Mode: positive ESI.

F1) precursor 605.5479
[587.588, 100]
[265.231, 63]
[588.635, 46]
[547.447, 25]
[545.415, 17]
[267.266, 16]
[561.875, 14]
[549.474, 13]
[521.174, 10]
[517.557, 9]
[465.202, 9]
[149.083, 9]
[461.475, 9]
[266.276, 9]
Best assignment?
Best ion formula, uncertain: C39H73O4+. This scan alone may not settle the call. Some main peaks are unassigned, so the spectrum may be mixed. Observed at 2151 s.

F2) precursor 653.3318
[447.168, 100] = C20H33O7P2+
[353.186, 63] = C19H30O4P+
[117.010, 58]
[391.105, 57] = C16H25O7P2+
[245.093, 52] = C11H18O4P+
[653.338, 39] = C34H55O8P2+ (precursor)
[383.197, 38] = C20H32O5P+
[241.062, 26] = C11H14O4P+
[189.031, 23] = C7H10O4P+
[417.158, 22] = C19H31O6P2+
[323.177, 20] = C18H28O3P+
[401.208, 16]
[211.051, 15] = C10H12O3P+
[361.097, 15] = C15H23O6P2+
Annotation?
Best ion formula, uncertain: C34H55O8P2+. Estimated probability 0.57. Observed at 2162 s.

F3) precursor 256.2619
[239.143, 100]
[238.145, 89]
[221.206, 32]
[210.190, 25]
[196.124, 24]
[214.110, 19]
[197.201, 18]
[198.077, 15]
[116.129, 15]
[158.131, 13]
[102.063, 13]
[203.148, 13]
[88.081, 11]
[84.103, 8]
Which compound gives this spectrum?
Best ion formula, uncertain: C16H34NO+. Some main peaks are unassigned, so the spectrum may be mixed. Observed at 2177 s.

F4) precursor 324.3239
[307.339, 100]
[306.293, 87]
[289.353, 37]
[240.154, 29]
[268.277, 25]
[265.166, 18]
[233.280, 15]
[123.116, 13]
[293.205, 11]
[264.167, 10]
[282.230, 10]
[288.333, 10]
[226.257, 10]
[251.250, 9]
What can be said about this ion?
Best ion formula, uncertain: C21H42NO+. This scan alone may not settle the call. Observed at 2178 s.

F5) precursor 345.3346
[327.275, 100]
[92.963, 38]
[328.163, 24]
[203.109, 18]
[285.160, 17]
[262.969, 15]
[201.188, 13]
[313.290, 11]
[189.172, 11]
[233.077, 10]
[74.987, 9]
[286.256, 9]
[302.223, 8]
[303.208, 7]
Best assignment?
Best ion formula, uncertain: C21H45O3+. This scan alone may not settle the call. Some main peaks are unassigned, so the spectrum may be mixed. Observed at 2180 s.

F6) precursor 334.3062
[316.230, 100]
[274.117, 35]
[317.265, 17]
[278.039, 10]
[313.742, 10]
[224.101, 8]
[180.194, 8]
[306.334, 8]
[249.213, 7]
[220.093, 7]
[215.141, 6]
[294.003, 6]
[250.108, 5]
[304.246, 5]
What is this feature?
Best ion formula, uncertain: C20H41NNaO+. This ion alone may not settle the call. Some main peaks are unassigned, so the spectrum may be mixed. Observed at 2181 s.

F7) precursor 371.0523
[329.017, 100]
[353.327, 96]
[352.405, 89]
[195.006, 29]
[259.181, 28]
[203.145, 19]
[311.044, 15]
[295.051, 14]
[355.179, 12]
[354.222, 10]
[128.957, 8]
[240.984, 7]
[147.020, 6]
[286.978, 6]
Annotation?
Reads as metal adduct ion. This scan alone may not settle the call. Estimated probability 0.76. Observed at 2185 s.

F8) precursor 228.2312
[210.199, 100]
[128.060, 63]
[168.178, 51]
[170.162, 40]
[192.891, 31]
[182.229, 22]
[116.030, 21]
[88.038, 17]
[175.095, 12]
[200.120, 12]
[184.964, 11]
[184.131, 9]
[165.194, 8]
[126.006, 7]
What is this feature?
Best ion formula, uncertain: C14H30NO+. This scan alone may not settle the call. Some main peaks are unassigned, so the spectrum may be mixed. Observed at 2186 s.

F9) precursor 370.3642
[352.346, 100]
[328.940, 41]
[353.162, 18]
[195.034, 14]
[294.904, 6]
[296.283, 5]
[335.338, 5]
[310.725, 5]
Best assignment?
Best ion formula, uncertain: C23H48NO2+. This scan alone may not settle the call. Some main peaks are unassigned, so the spectrum may be mixed. Observed at 2187 s.

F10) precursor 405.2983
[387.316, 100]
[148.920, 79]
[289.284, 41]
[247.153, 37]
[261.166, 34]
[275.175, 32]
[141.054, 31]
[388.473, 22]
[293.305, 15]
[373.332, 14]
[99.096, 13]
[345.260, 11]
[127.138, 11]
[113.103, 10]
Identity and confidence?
Best ion formula, uncertain: C25H41O4+. This scan alone may not settle the call. Some main peaks are unassigned, so the spectrum may be mixed. Observed at 2190 s.

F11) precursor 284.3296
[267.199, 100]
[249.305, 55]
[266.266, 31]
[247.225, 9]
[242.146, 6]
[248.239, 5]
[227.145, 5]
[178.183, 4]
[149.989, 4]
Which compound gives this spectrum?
Best ion formula, uncertain: C19H42N+. Some main peaks are unassigned, so the spectrum may be mixed. Observed at 2192 s.

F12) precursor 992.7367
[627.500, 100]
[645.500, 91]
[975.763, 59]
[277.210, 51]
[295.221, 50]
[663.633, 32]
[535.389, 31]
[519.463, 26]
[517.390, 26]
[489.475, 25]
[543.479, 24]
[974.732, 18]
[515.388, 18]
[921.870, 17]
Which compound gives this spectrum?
Best ion formula, uncertain: C57H102NO12+. This scan alone may not settle the call. Observed at 2194 s.

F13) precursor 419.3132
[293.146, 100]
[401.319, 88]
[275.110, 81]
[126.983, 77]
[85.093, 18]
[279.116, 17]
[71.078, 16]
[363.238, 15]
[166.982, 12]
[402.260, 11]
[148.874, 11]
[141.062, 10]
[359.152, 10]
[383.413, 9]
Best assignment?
The ion is C26H43O4+. This scan alone may not settle the call. Some main peaks are unassigned, so the spectrum may be mixed. Observed at 2204 s.

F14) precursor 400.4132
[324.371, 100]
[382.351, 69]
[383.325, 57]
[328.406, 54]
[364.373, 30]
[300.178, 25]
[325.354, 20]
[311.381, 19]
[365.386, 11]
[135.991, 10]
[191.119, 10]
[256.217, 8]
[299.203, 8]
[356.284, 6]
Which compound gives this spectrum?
Best ion formula, uncertain: C25H54NO2+. This scan alone may not settle the call. Observed at 2205 s.

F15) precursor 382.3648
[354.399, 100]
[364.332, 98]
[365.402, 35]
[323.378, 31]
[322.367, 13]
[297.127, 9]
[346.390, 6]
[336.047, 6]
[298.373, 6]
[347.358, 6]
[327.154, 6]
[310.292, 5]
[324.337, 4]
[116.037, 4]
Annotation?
Best ion formula, uncertain: C24H48NO2+. Some main peaks are unassigned, so the spectrum may be mixed. Observed at 2208 s.

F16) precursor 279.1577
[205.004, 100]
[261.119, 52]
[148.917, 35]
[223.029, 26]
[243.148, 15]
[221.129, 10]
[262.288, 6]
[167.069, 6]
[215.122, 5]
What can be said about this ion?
Best ion formula, uncertain: C16H23O4+. This scan alone may not settle the call. Some main peaks are unassigned, so the spectrum may be mixed. Observed at 2216 s.

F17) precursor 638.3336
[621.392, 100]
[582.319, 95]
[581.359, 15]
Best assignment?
Best ion formula, uncertain: C33H54NO7P2+. This ion alone may not settle the call. Observed at 2220 s.

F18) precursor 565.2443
[223.051, 100] = C11H12O3P+
[279.114, 51] = C15H20O3P+
[453.121, 44] = C21H27O7P2+
[509.183, 35] = C25H35O7P2+ (loss of C4H8)
[271.205, 34] = C19H27O+
[215.143, 32] = C15H19O+
[397.059, 17] = C17H19O7P2+
[241.062, 13] = C11H14O4P+
[159.080, 12] = C11H11O+
[377.091, 12] = C15H23O7P2+
[565.246, 11] = C29H43O7P2+ (precursor)
[297.124, 11] = C15H22O4P+
[335.176, 8] = C19H28O3P+
[213.163, 7] = C16H21+
Identity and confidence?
Best ion formula, uncertain: C29H43O7P2+. Estimated probability 0.58. Observed at 2221 s.

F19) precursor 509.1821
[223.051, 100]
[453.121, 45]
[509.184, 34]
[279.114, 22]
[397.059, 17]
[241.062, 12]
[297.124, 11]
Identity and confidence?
Reads as metal adduct ion. Estimated probability 0.66. Observed at 2226 s.

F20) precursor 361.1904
[305.129, 100] = C17H22O3P+ (loss of C4H8)
[361.192, 61] = C21H30O3P+ (precursor)
[249.067, 51] = C13H14O3P+
Identity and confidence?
Best ion formula, uncertain: C21H30O3P+. Class: Benzene and substituted derivatives. Estimated probability 0.63. Observed at 2228 s.
Structure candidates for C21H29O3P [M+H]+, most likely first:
  CC(C)(C)c1ccc(OP(C)(=O)Oc2ccc(C(C)(C)C)cc2)cc1, p=19%
  CC(C)(C)c1ccccc1OP(C)(=O)Oc1ccccc1C(C)(C)C (in silico), p=3%
  something else, p=78%

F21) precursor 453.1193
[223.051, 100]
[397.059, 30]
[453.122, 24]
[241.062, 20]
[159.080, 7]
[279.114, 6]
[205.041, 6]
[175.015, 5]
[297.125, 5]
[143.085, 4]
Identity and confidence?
Neutral losses: C4H8 to 397.059. Tentative formulas, best first: C21H27O7P2+, score 0.26. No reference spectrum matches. Observed at 2238 s.

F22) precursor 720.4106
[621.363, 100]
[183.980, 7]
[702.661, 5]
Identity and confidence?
Tentative formulas, best first: C39H64NO7P2+, score 0.12. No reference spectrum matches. Observed at 2248 s.

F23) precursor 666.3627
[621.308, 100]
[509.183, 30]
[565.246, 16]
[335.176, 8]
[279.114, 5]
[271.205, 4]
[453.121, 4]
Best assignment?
Neutral losses: C2H7N to 621.308. Tentative formulas, best first: C29H57NNaO14+, score 0.19. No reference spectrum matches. Observed at 2249 s.

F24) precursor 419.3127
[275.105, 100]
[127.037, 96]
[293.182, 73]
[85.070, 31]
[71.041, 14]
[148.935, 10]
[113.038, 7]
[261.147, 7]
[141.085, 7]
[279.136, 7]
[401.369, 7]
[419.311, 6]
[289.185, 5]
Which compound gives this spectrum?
The ion is C26H43O4+. This scan alone may not settle the call. Some main peaks are unassigned, so the spectrum may be mixed. Observed at 2264 s.

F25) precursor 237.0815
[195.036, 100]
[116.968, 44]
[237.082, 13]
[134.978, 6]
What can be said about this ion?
Likely calcium adduct ion: CaC8H21O3S+. Estimated probability 0.93. Observed at 2268 s.

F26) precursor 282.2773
[282.278, 100] = C18H36NO+ (precursor)
[247.242, 35] = C18H31+ (loss of H2O + NH3)
[265.252, 32] = C18H33O+ (loss of NH3)
[97.101, 13] = C7H13+
[135.117, 11] = C10H15+
[149.132, 10] = C11H17+
[114.091, 10] = C6H12NO+
[111.116, 10] = C8H15+
[128.107, 8] = C7H14NO+
[95.085, 8] = C7H11+
[109.101, 7] = C8H13+
[163.148, 7]
[121.101, 7] = C9H13+
[142.122, 6] = C8H16NO+
What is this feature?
A weak lead: FA 18:1 amide, C18H35NO, [M+H]+. Estimated probability 0.61. Observed at 2270 s.

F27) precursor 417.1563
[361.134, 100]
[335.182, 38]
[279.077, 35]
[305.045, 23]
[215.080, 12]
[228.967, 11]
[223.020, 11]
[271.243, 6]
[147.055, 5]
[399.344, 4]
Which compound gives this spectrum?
Best ion formula, uncertain: C19H31O6P2+. This scan alone may not settle the call. Observed at 2273 s.

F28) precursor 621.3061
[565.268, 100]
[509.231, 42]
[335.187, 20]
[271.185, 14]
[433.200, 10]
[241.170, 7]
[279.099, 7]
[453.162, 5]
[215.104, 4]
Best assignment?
The ion is C33H51O7P2+. This scan alone may not settle the call. Observed at 2279 s.

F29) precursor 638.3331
[582.311, 100] = C30H50NO6P2+ (loss of C3H4O)
[621.389, 24]
[581.284, 15]
[620.576, 7]
Which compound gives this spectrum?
Best ion formula, uncertain: C33H54NO7P2+. This ion alone may not settle the call. Estimated probability 0.83. Observed at 2281 s.

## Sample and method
Sample origin: Homo sapiens
Acquired on: LTQ Orbitrap Velos
Study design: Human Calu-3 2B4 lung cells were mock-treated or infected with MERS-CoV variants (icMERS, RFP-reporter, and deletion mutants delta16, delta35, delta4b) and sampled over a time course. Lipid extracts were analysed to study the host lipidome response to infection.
Treatment: mock infection
Method: lipidomics, positive mode
Time: 18 hours
Material: Calu-3 2B4 cells
Study: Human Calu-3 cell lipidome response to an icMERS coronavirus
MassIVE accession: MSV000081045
